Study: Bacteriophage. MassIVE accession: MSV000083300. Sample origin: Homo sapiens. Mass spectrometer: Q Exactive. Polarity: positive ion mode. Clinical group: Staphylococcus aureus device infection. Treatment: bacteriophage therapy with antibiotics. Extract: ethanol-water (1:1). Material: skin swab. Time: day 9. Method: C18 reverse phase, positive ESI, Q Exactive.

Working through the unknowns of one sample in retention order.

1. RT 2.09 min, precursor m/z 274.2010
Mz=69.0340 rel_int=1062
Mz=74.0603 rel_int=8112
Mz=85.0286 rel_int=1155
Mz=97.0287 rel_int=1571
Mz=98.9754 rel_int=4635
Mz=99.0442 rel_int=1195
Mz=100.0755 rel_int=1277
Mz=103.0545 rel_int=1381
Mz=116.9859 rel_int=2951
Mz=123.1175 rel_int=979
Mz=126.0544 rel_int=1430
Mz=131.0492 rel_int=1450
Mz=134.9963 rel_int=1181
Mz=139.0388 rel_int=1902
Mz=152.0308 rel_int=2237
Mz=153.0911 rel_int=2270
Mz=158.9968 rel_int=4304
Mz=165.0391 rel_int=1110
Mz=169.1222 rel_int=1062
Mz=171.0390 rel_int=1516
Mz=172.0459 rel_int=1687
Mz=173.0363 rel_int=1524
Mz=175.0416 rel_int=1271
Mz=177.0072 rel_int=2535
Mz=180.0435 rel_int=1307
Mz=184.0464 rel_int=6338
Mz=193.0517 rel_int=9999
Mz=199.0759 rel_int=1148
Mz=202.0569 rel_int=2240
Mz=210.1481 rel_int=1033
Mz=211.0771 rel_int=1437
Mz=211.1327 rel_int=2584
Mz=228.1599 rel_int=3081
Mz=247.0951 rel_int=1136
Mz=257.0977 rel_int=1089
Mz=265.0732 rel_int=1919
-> Neutral losses: C2H6O to 228.1599. By mass alone: 123.1175 C9H15+, 100.0755 C5H10NO+, 99.0442 C5H7O2+, 85.0286 C4H5O2+, 74.0603 C3H8NO+, 69.0340 C4H5O+.

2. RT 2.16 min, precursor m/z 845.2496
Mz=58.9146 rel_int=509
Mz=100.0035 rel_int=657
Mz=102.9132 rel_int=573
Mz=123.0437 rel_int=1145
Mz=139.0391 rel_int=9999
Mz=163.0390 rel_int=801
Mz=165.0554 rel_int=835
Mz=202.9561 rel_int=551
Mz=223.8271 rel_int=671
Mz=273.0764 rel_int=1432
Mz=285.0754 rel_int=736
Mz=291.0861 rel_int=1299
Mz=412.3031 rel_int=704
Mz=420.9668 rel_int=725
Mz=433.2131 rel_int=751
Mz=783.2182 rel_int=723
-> Ion formula probably C40H45O20+.
Annotated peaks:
123.0437 = C7H7O2+
139.0391 = C7H7O3+
163.0390 = C9H7O3+
165.0554 = C9H9O3+
273.0764 = C15H13O5+
285.0754 = C16H13O5+
291.0861 = C15H15O6+
Structure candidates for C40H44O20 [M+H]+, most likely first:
COc1ccc(-c2cc(=O)c3c(O)cc(OC4OC(COC5OC(C)C(OC(C)=O)C(OC(C)=O)C5OC(C)=O)C(OC(C)=O)C(OC(C)=O)C4OC(C)=O)cc3o2)cc1 0.20
something else 0.80

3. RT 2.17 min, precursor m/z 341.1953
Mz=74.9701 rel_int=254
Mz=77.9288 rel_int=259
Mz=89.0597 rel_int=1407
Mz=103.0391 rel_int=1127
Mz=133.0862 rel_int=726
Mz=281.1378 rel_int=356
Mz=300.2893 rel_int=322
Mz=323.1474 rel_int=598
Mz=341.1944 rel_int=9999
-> By mass alone: 133.0862 C6H13O3+, 103.0391 C4H7O3+, 89.0597 C4H9O2+. Tentative formulas, best first: C18H29O6+ (61% of fragment height).

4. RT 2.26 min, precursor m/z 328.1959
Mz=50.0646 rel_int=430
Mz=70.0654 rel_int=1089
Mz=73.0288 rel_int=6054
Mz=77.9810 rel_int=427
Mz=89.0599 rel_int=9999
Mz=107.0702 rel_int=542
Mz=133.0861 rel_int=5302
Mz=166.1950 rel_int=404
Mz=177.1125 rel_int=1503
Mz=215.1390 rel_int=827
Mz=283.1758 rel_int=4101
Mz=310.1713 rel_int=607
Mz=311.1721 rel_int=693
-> [M+NH4]+ of C13H26O8, probably O=COCCOCCOCCOCCOCCOCCO.
Annotated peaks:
73.0288 = C3H5O2+
89.0599 = C4H9O2+ from *CCOCCO
107.0702 = C4H11O3+
133.0861 = C6H13O3+ from *CCOCCOCCO
177.1125 = C8H17O4+ from *CCOCCOCCOCCO
283.1758 = C12H27O7+ (CH3NO lost)
Structure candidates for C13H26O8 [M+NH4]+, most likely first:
O=COCCOCCOCCOCCOCCOCCO 0.74
something else 0.26

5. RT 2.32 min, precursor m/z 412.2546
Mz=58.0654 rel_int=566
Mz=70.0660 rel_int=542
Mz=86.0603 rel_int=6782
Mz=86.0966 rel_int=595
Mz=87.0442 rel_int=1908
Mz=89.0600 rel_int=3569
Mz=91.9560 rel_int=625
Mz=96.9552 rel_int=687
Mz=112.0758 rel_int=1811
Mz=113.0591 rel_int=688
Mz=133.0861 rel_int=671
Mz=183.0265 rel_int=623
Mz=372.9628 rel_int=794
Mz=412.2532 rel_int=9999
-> Ion formula probably C18H38NO9+. This ion alone may not settle the call.
Annotated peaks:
58.0654 = C3H8N+
70.0660 = C4H8N+
86.0603 = C4H8NO+
86.0966 = C5H12N+
87.0442 = C4H7O2+
89.0600 = C4H9O2+
112.0758 = C6H10NO+
113.0591 = C6H9O2+
133.0861 = C6H13O3+
412.2532 = precursor

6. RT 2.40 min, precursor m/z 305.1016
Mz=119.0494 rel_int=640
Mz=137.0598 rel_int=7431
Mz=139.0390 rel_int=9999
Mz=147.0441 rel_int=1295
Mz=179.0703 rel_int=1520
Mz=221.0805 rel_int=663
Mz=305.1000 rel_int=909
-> Tentatively Symplocosidin, COc1cc(C2Oc3cc(O)cc(O)c3CC2O)ccc1O (C16H16O6, [M+H]+).
Annotated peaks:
119.0494 = C8H7O+ (C8H10O5 lost)
137.0598 = C8H9O2+ (C8H8O4 lost)
139.0390 = C7H7O3+ (C9H10O3 lost)
147.0441 = C9H7O2+ (C7H10O4 lost)
179.0703 = C10H11O3+ (C6H6O3 lost)
221.0805 = C12H13O4+ (C4H4O2 lost)
305.1000 = precursor
Structure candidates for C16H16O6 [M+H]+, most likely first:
Symplocosidin, COc1cc(C2Oc3cc(O)cc(O)c3CC2O)ccc1O 0.58
4'-O-Methylcatechin, COc1ccc(C2Oc3cc(O)cc(O)c3CC2O)cc1O 0.10
something else 0.32

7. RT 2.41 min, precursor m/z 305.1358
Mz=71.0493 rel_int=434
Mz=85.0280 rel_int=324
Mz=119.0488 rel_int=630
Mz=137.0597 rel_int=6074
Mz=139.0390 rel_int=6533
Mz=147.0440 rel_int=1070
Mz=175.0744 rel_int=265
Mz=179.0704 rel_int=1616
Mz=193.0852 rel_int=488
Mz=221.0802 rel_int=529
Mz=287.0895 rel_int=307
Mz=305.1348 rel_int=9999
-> Likely formula C15H22O5 ([M+Na]+, ion C15H22NaO5+).
Annotated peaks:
71.0493 = C4H7O+
85.0280 = C4H5O2+
119.0488 = C8H7O+ (C7H15NaO4 lost)
137.0597 = C8H9O2+ (C7H13NaO3 lost)
139.0390 = C7H7O3+ (C8H15NaO2 lost)
147.0440 = C9H7O2+ (C6H15NaO3 lost)
179.0704 = C10H11O3+ (C5H11NaO2 lost)
193.0852 = C11H13O3+ (C4H9NaO2 lost)
221.0802 = C12H13O4+ (C3H9NaO lost)
305.1348 = precursor

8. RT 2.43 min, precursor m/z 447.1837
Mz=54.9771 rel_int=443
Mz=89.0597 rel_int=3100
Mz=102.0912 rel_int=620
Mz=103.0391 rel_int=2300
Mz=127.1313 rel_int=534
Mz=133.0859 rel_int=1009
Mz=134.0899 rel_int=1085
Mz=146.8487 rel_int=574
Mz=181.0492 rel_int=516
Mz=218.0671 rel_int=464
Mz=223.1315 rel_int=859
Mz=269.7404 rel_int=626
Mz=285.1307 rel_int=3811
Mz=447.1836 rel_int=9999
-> Likely formula C18H32O11 ([M+Na]+, ion C18H32NaO11+).
Annotated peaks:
89.0597 = C4H9O2+
103.0391 = C4H7O3+
133.0859 = C6H13O3+
181.0492 = C9H9O4+
223.1315 = C11H20NaO3+
285.1307 = C12H22NaO6+ (C6H10O5 lost)
447.1836 = precursor

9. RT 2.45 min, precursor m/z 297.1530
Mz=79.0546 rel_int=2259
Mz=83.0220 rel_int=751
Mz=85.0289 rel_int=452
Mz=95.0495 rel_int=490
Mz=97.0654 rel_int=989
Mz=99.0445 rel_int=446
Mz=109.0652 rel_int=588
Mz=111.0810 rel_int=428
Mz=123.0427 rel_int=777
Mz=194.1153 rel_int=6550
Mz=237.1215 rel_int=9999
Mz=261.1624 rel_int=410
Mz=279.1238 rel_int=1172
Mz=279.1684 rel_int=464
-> By mass alone: 109.0652 C7H9O+, 97.0654 C6H9O+, 79.0546 C6H7+.

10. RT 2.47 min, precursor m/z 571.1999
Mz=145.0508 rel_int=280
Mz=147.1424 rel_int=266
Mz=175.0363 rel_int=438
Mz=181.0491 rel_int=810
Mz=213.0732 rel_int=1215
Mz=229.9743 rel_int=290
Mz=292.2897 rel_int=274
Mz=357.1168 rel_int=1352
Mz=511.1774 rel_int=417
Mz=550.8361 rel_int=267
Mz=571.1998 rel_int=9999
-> Likely formula C24H36O14 ([M+Na]+, ion C24H36NaO14+).
Annotated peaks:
175.0363 = C8H8NaO3+
181.0491 = C9H9O4+
213.0732 = C8H14NaO5+
357.1168 = C14H22NaO9+
511.1774 = C22H32NaO12+ (C2H4O2 lost)
571.1998 = precursor

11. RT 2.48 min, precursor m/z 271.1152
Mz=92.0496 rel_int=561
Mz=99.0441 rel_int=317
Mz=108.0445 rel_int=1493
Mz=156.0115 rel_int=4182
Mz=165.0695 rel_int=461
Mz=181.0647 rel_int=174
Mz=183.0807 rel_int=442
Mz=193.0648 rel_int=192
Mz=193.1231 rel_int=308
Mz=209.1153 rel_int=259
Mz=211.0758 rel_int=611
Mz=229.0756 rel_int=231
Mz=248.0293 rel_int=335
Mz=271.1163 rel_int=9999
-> Ion formula probably C11H20NaO6+. This spectrum alone may not be enough to confirm it.

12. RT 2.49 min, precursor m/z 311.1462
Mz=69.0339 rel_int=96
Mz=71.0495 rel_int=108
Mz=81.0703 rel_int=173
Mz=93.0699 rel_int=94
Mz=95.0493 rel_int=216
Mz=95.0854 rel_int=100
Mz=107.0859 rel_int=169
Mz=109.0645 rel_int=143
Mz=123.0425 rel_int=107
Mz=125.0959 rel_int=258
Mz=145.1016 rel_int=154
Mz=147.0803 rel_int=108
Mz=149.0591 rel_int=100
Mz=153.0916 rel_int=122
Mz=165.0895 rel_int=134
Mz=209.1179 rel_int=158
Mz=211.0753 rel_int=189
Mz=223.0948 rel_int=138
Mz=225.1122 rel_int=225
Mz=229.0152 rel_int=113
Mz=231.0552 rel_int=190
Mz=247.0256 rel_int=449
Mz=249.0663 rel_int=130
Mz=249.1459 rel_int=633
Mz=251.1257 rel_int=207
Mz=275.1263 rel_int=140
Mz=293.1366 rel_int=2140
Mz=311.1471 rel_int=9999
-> Likely formula C14H24O6 ([M+Na]+, ion C14H24NaO6+).
Annotated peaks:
69.0339 = C4H5O+
71.0495 = C4H7O+
81.0703 = C6H9+
93.0699 = C7H9+
95.0493 = C6H7O+
95.0854 = C7H11+
107.0859 = C8H11+
109.0645 = C7H9O+
123.0425 = C5H8NaO2+ (C9H16O4 lost)
125.0959 = C8H13O+ (C6H11NaO5 lost)
145.1016 = C11H13+ (C3H11NaO6 lost)
147.0803 = C10H11O+ (C4H13NaO5 lost)
149.0591 = C9H9O2+ (C5H15NaO4 lost)
153.0916 = C9H13O2+ (C5H11NaO4 lost)
165.0895 = C8H14NaO2+ (C6H10O4 lost)
209.1179 = C12H17O3+ (C2H7NaO3 lost)
223.0948 = C10H16NaO4+ (C4H8O2 lost)
225.1122 = C12H17O4+ (C2H7NaO2 lost)
249.1459 = C13H22NaO3+ (CH2O3 lost)
251.1257 = C12H20NaO4+ (C2H4O2 lost)
293.1366 = C14H22NaO5+ (H2O lost)
311.1471 = precursor

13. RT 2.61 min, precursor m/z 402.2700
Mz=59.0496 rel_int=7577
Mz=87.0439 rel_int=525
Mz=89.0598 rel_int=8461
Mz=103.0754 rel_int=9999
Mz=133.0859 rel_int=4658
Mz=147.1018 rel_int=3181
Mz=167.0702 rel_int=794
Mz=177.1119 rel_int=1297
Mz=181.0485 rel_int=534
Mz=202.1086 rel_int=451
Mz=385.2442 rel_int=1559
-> Tentatively COCCOCCOCCOCCOCCOCCOCCOCCO (C17H36O9, [M+NH4]+).
Annotated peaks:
59.0496 = C3H7O+
87.0439 = C4H7O2+
89.0598 = C4H9O2+
103.0754 = C5H11O2+
133.0859 = C6H13O3+
147.1018 = C7H15O3+
167.0702 = C9H11O3+
177.1119 = C8H17O4+
385.2442 = C17H37O9+ (NH3 lost)
Structure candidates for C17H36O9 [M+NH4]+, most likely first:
COCCOCCOCCOCCOCCOCCOCCOCCO 0.70
something else 0.30

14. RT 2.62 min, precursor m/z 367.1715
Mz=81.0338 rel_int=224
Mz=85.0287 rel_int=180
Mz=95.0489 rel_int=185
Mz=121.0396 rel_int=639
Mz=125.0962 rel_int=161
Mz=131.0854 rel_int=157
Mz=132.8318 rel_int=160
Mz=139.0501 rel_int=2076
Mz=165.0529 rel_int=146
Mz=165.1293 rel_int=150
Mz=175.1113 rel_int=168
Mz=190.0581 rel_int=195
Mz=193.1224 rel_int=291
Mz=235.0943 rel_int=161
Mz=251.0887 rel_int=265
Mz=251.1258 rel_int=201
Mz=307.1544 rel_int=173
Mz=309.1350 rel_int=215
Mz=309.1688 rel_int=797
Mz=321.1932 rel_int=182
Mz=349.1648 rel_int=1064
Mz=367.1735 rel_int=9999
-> Ion formula probably C17H28NaO7+. A better scan would help confirm this.

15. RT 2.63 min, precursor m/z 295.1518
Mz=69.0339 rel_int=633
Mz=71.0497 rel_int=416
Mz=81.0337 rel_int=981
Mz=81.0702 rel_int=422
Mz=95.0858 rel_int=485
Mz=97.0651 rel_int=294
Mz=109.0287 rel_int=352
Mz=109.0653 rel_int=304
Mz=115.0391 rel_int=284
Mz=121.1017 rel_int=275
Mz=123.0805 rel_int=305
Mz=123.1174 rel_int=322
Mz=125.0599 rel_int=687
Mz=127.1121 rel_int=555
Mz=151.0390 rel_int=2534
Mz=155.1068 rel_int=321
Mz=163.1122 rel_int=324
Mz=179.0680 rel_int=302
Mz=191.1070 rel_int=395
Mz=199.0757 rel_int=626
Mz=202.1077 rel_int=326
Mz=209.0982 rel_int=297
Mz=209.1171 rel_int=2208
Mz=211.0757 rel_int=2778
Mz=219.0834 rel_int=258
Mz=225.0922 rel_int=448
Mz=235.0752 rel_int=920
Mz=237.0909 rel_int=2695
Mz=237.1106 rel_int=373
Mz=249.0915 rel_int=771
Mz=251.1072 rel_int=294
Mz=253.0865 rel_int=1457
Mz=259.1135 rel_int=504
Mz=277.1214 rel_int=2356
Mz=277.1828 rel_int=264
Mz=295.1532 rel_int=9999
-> The ion is C14H24NaO5+. This ion alone may not settle the call.
